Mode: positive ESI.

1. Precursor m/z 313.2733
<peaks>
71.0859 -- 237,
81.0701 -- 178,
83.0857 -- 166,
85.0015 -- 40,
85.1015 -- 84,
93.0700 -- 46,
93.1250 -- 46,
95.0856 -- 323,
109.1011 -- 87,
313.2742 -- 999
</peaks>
Probably MG 16:0, C19H38O4, as [M+H-H2O]+. Observed at 14.4 min.
Annotated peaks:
m/z 71.0859 C5H11+
m/z 81.0701 C6H9+
m/z 83.0857 C6H11+
m/z 85.1015 C6H13+
m/z 93.0700 C7H9+
m/z 95.0856 C7H11+
m/z 109.1011 C8H13+
m/z 313.2742 C19H37O3+ (precursor)

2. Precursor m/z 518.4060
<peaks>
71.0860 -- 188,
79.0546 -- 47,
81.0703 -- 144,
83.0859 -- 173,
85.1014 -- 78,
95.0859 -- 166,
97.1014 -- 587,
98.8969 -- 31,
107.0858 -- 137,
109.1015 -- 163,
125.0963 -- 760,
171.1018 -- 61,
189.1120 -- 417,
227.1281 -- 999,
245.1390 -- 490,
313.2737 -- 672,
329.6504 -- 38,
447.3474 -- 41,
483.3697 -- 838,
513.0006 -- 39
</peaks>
Tentative composition C28H56NO7+. Observed at 14.6 min.
Annotated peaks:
m/z 71.0860 C5H11+
m/z 79.0546 C6H7+
m/z 81.0703 C6H9+
m/z 83.0859 C6H11+
m/z 85.1014 C6H13+
m/z 95.0859 C7H11+
m/z 97.1014 C7H13+
m/z 107.0858 C8H11+
m/z 109.1015 C8H13+
m/z 125.0963 C8H13O+
m/z 171.1018 C9H15O3+
m/z 189.1120 C9H17O4+
m/z 227.1281 C12H19O4+
m/z 245.1390 C12H21O5+
m/z 313.2737 C19H37O3+
m/z 447.3474 C28H47O4+ loss of H9NO3
m/z 483.3697 C28H51O6+ loss of H2O + NH3

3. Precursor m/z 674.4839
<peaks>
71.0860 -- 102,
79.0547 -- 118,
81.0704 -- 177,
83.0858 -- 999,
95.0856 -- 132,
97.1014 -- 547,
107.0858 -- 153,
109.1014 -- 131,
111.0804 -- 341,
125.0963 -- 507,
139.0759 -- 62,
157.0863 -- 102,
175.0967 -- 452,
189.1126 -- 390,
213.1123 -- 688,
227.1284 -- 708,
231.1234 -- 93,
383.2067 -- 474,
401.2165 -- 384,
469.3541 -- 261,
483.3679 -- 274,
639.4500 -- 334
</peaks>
Tentative composition C36H68NO10+. Observed at 15.2 min.
Annotated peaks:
m/z 71.0860 C5H11+
m/z 79.0547 C6H7+
m/z 81.0704 C6H9+
m/z 83.0858 C6H11+
m/z 95.0856 C7H11+
m/z 97.1014 C7H13+
m/z 107.0858 C8H11+
m/z 109.1014 C8H13+
m/z 111.0804 C7H11O+
m/z 125.0963 C8H13O+
m/z 139.0759 C8H11O2+
m/z 157.0863 C8H13O3+
m/z 175.0967 C8H15O4+
m/z 189.1126 C9H17O4+
m/z 213.1123 C11H17O4+
m/z 227.1284 C12H19O4+
m/z 231.1234 C11H19O5+
m/z 401.2165 C20H33O8+
m/z 469.3541 C27H49O6+
m/z 483.3679 C28H51O6+ loss of C8H17NO4
m/z 639.4500 C36H63O9+ loss of H2O + NH3

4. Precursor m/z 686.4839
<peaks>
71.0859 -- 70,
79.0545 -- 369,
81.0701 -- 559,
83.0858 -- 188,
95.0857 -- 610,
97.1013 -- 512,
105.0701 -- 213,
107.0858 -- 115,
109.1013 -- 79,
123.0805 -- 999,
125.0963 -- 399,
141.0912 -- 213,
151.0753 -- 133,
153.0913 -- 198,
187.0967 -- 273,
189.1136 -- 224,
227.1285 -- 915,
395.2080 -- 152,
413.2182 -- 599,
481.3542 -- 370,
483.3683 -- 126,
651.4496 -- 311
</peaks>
Tentative composition C37H68NO10+. Observed at 14.8 min.
Annotated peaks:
m/z 71.0859 C5H11+
m/z 79.0545 C6H7+
m/z 81.0701 C6H9+
m/z 83.0858 C6H11+
m/z 95.0857 C7H11+
m/z 97.1013 C7H13+
m/z 105.0701 C8H9+
m/z 107.0858 C8H11+
m/z 109.1013 C8H13+
m/z 123.0805 C8H11O+
m/z 125.0963 C8H13O+
m/z 141.0912 C8H13O2+
m/z 151.0753 C9H11O2+
m/z 153.0913 C9H13O2+
m/z 187.0967 C9H15O4+
m/z 227.1285 C12H19O4+
m/z 413.2182 C21H33O8+
m/z 481.3542 C28H49O6+
m/z 483.3683 C28H51O6+
m/z 651.4496 C37H63O9+ loss of H2O + NH3

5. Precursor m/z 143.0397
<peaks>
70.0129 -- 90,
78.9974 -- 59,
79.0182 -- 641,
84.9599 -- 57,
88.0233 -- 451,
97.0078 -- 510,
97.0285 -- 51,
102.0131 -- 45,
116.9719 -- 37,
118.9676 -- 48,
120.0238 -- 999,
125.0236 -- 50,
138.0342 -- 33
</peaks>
Unknown. Observed at 15.6 min.

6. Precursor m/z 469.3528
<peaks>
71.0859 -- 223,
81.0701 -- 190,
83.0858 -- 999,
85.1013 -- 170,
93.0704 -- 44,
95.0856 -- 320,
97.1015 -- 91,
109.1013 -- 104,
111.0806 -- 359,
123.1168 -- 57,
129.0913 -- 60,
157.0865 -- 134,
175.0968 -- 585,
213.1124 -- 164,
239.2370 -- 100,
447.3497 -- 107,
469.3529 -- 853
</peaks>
Tentative composition C27H49O6+. Observed at 14.4 min.
Annotated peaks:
m/z 71.0859 C5H11+
m/z 81.0701 C6H9+
m/z 83.0858 C6H11+
m/z 85.1013 C6H13+
m/z 93.0704 C7H9+
m/z 95.0856 C7H11+
m/z 97.1015 C7H13+
m/z 109.1013 C8H13+
m/z 111.0806 C7H11O+
m/z 123.1168 C9H15+
m/z 129.0913 C7H13O2+
m/z 157.0865 C8H13O3+
m/z 175.0968 C8H15O4+
m/z 213.1124 C11H17O4+
m/z 239.2370 C16H31O+
m/z 469.3529 C27H49O6+ (precursor)

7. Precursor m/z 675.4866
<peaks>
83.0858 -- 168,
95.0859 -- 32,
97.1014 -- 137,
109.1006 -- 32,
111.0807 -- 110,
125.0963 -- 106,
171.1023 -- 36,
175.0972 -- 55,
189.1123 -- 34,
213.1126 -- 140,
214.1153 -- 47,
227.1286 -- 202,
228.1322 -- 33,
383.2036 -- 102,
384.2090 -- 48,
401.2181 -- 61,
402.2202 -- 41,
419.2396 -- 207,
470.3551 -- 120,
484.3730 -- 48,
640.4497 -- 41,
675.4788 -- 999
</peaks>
Ion formula C36H68NO10+; adduct and structure open. Class: Glycerolipids. The selected precursor is its M+1 isotope peak. Observed at 15.2 min.

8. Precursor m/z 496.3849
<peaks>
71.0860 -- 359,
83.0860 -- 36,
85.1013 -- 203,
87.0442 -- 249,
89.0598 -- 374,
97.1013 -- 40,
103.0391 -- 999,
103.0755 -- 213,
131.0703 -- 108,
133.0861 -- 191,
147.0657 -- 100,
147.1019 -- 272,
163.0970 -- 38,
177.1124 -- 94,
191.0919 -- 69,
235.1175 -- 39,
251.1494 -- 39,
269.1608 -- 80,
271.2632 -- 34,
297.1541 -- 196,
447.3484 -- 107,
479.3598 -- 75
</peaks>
Tentatively CCCCCCCCCCCCCOCCOCCOCCOCCOCCOCC(=O)O or a related isomer (C25H50O8, [M+NH4]+). Class: Carboxylic acids and derivatives. Observed at 14.4 min.
Possible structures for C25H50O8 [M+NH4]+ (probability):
CCCCCCCCCCCCCOCCOCCOCCOCCOCCOCC(=O)O: 58%
not listed: 42%
Annotated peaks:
m/z 71.0860 C5H11+
m/z 85.1013 C6H13+
m/z 87.0442 C4H7O2+
m/z 89.0598 C4H9O2+
m/z 97.1013 C7H13+
m/z 103.0391 C4H7O3+
m/z 103.0755 C5H11O2+
m/z 131.0703 C6H11O3+
m/z 133.0861 C6H13O3+
m/z 147.0657 C6H11O4+
m/z 147.1019 C7H15O3+
m/z 177.1124 C8H17O4+
m/z 191.0919 C8H15O5+
m/z 269.1608 C11H25O7+
m/z 297.1541 C12H25O8+ loss of C13H29N
m/z 479.3598 C25H51O8+ loss of NH3

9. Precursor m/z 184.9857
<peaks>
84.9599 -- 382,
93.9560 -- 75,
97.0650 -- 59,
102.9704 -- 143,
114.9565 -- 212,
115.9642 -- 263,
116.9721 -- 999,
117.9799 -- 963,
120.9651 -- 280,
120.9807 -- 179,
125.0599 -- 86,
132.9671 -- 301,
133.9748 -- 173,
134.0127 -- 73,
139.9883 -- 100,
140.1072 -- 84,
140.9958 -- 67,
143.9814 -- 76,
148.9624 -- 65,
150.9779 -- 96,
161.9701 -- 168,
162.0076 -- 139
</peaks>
Likely inorganic or metal-containing ion. Observed at 15.5 min.

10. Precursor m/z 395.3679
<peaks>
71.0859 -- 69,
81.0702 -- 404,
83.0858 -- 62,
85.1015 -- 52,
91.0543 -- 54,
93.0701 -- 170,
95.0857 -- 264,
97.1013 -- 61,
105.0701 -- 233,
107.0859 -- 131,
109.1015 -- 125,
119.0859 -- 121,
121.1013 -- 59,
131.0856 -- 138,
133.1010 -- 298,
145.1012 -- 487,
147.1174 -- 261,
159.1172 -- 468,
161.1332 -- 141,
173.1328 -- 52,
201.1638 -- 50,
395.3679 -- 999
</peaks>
Likely formula C29H50O2 ([M+H-2H2O]+, ion C29H47+). Class: Steroids and steroid derivatives. Observed at 15.0 min.
Annotated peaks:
m/z 71.0859 C5H11+
m/z 81.0702 C6H9+
m/z 83.0858 C6H11+
m/z 85.1015 C6H13+
m/z 91.0543 C7H7+
m/z 93.0701 C7H9+
m/z 95.0857 C7H11+
m/z 97.1013 C7H13+
m/z 105.0701 C8H9+
m/z 107.0859 C8H11+
m/z 109.1015 C8H13+
m/z 119.0859 C9H11+
m/z 121.1013 C9H13+
m/z 131.0856 C10H11+
m/z 133.1010 C10H13+
m/z 145.1012 C11H13+
m/z 147.1174 C11H15+
m/z 159.1172 C12H15+
m/z 161.1332 C12H17+
m/z 173.1328 C13H17+
m/z 201.1638 C15H21+ loss of C14H26
m/z 395.3679 C29H47+ (precursor)

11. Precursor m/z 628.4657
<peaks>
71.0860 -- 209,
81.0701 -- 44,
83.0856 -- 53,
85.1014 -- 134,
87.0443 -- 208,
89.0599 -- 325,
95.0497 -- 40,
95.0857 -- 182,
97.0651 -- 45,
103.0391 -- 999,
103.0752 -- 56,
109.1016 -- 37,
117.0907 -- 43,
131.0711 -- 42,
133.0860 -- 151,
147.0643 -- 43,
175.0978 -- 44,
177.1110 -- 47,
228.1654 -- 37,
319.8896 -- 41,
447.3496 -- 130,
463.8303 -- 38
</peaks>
Tentatively CCCCCCCCCCCCCOCCOCCOCCOCCOCCOCCOCCOCCOCC(=O)O or a related isomer (C31H62O11, [M+NH4]+). Class: Carboxylic acids and derivatives. Observed at 14.4 min.
Possible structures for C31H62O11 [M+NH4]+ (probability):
CCCCCCCCCCCCCOCCOCCOCCOCCOCCOCCOCCOCCOCC(=O)O: 54%
not listed: 46%
Annotated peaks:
m/z 71.0860 C5H11+
m/z 81.0701 C6H9+
m/z 83.0856 C6H11+
m/z 85.1014 C6H13+
m/z 87.0443 C4H7O2+
m/z 89.0599 C4H9O2+
m/z 95.0857 C7H11+
m/z 97.0651 C6H9O+
m/z 103.0391 C4H7O3+
m/z 103.0752 C5H11O2+
m/z 117.0907 C6H13O2+
m/z 131.0711 C6H11O3+
m/z 133.0860 C6H13O3+

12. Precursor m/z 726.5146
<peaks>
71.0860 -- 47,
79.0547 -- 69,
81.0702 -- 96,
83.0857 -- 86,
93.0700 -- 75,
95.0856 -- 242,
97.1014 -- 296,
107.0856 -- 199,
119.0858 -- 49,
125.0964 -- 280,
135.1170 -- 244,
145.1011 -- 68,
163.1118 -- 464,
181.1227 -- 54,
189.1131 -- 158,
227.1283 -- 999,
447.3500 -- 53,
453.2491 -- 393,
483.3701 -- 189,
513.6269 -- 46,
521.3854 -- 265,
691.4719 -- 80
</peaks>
Likely formula C40H68O10 ([M+NH4]+, ion C40H72NO10+). Observed at 15.1 min.
Annotated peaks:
m/z 71.0860 C5H11+
m/z 79.0547 C6H7+
m/z 81.0702 C6H9+
m/z 83.0857 C6H11+
m/z 93.0700 C7H9+
m/z 95.0856 C7H11+
m/z 97.1014 C7H13+
m/z 107.0856 C8H11+
m/z 119.0858 C9H11+
m/z 125.0964 C8H13O+
m/z 135.1170 C10H15+
m/z 145.1011 C11H13+
m/z 163.1118 C11H15O+
m/z 181.1227 C11H17O2+
m/z 189.1131 C9H17O4+
m/z 227.1283 C12H19O4+
m/z 453.2491 C24H37O8+
m/z 483.3701 C28H51O6+
m/z 521.3854 C31H53O6+

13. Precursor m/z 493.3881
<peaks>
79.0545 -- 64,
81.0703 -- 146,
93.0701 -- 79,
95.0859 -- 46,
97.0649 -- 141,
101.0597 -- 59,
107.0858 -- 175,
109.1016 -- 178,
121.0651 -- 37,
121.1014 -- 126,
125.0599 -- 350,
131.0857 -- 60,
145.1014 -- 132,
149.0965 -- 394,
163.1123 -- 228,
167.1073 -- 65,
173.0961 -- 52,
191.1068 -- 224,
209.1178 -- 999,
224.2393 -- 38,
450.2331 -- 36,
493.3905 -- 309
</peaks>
Ranked ion formulas (unconfirmed): C30H53O5+, score 0.74. Under C30H53O5+: assigned ions: 209.1178 C12H17O3+, 191.1068 C12H15O2+, 173.0961 C12H13O+, 167.1073 C10H15O2+, 163.1123 C11H15O+, 149.0965 C10H13O+, 145.1014 C11H13+, 131.0857 C10H11+, 125.0599 C7H9O2+, 121.1014 C9H13+, 109.1016 C8H13+, 107.0858 C8H11+, 101.0597 C5H9O2+, 97.0649 C6H9O+, 95.0859 C7H11+, 93.0701 C7H9+, 81.0703 C6H9+, 79.0545 C6H7+. Observed at 15.3 min.

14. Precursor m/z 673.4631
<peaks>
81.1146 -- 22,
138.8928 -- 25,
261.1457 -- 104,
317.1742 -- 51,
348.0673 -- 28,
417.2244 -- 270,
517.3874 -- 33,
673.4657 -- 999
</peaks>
Ranked ion formulas (unconfirmed): C35H65N2O10+, score 0.36. Observed at 15.4 min.

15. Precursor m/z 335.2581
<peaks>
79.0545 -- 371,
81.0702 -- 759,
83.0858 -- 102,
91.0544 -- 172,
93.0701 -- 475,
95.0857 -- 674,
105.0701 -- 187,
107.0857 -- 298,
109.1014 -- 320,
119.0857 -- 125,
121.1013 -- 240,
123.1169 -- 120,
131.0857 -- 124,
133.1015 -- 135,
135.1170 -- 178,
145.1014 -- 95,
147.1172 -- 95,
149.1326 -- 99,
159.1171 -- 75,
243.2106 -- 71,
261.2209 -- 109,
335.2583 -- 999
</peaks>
A weak lead: MG 18:3, C21H36O4, [M+H-H2O]+. Observed at 15.5 min.
Annotated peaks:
m/z 79.0545 C6H7+
m/z 81.0702 C6H9+
m/z 83.0858 C6H11+
m/z 91.0544 C7H7+
m/z 93.0701 C7H9+
m/z 95.0857 C7H11+
m/z 105.0701 C8H9+
m/z 107.0857 C8H11+
m/z 109.1014 C8H13+
m/z 119.0857 C9H11+
m/z 121.1013 C9H13+
m/z 123.1169 C9H15+
m/z 131.0857 C10H11+
m/z 133.1015 C10H13+
m/z 135.1170 C10H15+
m/z 145.1014 C11H13+ loss of C10H22O3
m/z 147.1172 C11H15+ loss of C10H20O3
m/z 149.1326 C11H17+ loss of C10H18O3
m/z 159.1171 C12H15+ loss of C9H20O3
m/z 243.2106 C18H27+ loss of C3H8O3
m/z 261.2209 C18H29O+ loss of C3H6O2
m/z 335.2583 C21H35O3+ (precursor)

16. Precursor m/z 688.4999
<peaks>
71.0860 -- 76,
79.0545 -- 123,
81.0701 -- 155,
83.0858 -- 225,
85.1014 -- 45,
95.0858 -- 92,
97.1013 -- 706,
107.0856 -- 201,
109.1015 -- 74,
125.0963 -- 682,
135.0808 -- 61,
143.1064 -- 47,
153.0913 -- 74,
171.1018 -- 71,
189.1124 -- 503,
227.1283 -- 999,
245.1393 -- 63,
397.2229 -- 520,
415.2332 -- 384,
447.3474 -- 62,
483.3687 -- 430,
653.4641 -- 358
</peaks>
Tentative composition C37H70NO10+. Observed at 15.5 min.
Annotated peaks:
m/z 71.0860 C5H11+
m/z 79.0545 C6H7+
m/z 81.0701 C6H9+
m/z 83.0858 C6H11+
m/z 85.1014 C6H13+
m/z 95.0858 C7H11+
m/z 97.1013 C7H13+
m/z 107.0856 C8H11+
m/z 109.1015 C8H13+
m/z 125.0963 C8H13O+
m/z 135.0808 C9H11O+
m/z 143.1064 C8H15O2+
m/z 153.0913 C9H13O2+
m/z 171.1018 C9H15O3+
m/z 189.1124 C9H17O4+
m/z 227.1283 C12H19O4+
m/z 245.1393 C12H21O5+
m/z 415.2332 C21H35O8+
m/z 483.3687 C28H51O6+
m/z 653.4641 C37H65O9+ loss of H2O + NH3

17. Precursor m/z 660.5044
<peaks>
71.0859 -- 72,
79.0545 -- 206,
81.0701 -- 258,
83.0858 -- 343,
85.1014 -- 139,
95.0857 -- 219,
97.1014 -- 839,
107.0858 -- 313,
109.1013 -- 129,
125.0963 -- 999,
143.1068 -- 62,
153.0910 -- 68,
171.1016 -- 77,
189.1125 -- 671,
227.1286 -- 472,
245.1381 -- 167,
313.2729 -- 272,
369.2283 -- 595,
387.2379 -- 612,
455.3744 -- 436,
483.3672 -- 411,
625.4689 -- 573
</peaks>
Tentative composition C36H70NO9+. Observed at 15.3 min.
Annotated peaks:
m/z 71.0859 C5H11+
m/z 79.0545 C6H7+
m/z 81.0701 C6H9+
m/z 83.0858 C6H11+
m/z 85.1014 C6H13+
m/z 95.0857 C7H11+
m/z 97.1014 C7H13+
m/z 107.0858 C8H11+
m/z 109.1013 C8H13+
m/z 125.0963 C8H13O+
m/z 143.1068 C8H15O2+
m/z 153.0910 C9H13O2+
m/z 171.1016 C9H15O3+
m/z 189.1125 C9H17O4+
m/z 227.1286 C12H19O4+
m/z 245.1381 C12H21O5+
m/z 387.2379 C20H35O7+
m/z 455.3744 C27H51O5+
m/z 483.3672 C28H51O6+ loss of C8H19NO3
m/z 625.4689 C36H65O8+ loss of H2O + NH3

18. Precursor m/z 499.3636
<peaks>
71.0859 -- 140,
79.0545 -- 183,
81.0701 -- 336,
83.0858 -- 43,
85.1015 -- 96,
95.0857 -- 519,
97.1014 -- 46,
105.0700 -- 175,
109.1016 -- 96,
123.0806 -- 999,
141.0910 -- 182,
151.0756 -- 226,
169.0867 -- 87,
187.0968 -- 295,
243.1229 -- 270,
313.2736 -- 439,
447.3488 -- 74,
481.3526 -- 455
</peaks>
Tentative composition C28H51O7+. Observed at 14.3 min.
Annotated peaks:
m/z 71.0859 C5H11+
m/z 79.0545 C6H7+
m/z 81.0701 C6H9+
m/z 83.0858 C6H11+
m/z 85.1015 C6H13+
m/z 95.0857 C7H11+
m/z 97.1014 C7H13+
m/z 105.0700 C8H9+
m/z 109.1016 C8H13+
m/z 123.0806 C8H11O+
m/z 141.0910 C8H13O2+
m/z 151.0756 C9H11O2+
m/z 169.0867 C9H13O3+
m/z 187.0968 C9H15O4+
m/z 243.1229 C12H19O5+
m/z 313.2736 C19H37O3+ loss of C9H14O4
m/z 481.3526 C28H49O6+ loss of H2O

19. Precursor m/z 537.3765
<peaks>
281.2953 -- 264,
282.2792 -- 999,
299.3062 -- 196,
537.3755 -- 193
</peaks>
No confident match or formula. Observed at 15.0 min.

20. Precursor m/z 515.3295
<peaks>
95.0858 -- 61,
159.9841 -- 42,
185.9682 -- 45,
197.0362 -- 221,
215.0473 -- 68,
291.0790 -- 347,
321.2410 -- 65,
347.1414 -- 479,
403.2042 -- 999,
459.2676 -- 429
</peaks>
Likely formula C31H47O4P ([M+H]+, ion C31H48O4P+). Observed at 14.5 min.
Annotated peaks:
m/z 95.0858 C7H11+
m/z 197.0362 C9H10O3P+
m/z 215.0473 C9H12O4P+
m/z 291.0790 C15H16O4P+
m/z 347.1414 C19H24O4P+ loss of C12H24
m/z 403.2042 C23H32O4P+ loss of C8H16
m/z 459.2676 C27H40O4P+ loss of C4H8

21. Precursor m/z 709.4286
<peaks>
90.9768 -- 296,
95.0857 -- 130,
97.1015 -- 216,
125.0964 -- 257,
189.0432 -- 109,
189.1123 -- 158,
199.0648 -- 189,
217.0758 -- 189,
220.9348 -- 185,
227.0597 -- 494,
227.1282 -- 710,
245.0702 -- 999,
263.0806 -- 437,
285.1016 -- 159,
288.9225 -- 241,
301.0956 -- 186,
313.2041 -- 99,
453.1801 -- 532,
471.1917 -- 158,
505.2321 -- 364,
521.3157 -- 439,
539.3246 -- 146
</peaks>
Ion formula C37H66KO10+; adduct and structure open. Another ion of the same compound would help confirm this. Some main peaks are unassigned, so the spectrum may be mixed. Observed at 15.5 min.

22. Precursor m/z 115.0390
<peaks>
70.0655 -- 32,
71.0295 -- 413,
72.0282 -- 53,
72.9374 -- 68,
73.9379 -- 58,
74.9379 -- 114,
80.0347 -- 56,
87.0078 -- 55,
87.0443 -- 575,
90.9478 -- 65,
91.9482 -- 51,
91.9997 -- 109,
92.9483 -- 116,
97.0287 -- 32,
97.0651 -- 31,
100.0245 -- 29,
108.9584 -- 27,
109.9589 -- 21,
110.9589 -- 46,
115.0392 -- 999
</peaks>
Likely formula C5H6O3 ([M+H]+, ion C5H7O3+). Observed at 15.6 min.

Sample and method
Sample origin: Solanum lycopersicum
Acquired on: Q Exactive
Study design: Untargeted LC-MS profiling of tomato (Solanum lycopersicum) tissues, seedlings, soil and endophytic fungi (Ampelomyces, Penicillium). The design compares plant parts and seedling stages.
Material: Seed
Extract: methanol-water (1:1)
Method: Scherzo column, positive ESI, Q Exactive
Title: Tomato Endophyte Positive Mode
